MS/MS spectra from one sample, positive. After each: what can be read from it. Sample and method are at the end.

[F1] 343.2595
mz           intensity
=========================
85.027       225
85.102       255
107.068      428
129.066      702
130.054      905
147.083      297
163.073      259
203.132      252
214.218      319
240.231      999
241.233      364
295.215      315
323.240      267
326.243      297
Neutral losses: C5H7NO3 to 214.218. Low-mass fragments fit 85.102 C6H13+. It comes off at 312 s.

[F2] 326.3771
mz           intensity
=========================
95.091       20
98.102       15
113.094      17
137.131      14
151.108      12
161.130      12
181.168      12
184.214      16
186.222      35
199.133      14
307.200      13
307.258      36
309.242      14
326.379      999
Ion formula probably C22H48N+. It comes off at 414 s.

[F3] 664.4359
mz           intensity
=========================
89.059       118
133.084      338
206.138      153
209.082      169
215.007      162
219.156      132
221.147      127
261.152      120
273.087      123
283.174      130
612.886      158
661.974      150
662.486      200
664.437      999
Low-mass fragments fit 89.059 C4H9O2+. Commonly read as 89.059 (polyethylene glycol unit), though other structures fit. It comes off at 493 s.

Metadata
Organism: Homo sapiens
Instrument: maXis
Preparation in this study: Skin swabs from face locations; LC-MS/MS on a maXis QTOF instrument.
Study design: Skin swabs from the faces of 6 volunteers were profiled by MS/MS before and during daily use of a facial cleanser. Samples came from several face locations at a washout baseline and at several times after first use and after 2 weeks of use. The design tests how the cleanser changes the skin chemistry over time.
Material: facial skin swab
Treatment: Colgate facial cleanser
Time: day 14, 0 hours after use
Dataset: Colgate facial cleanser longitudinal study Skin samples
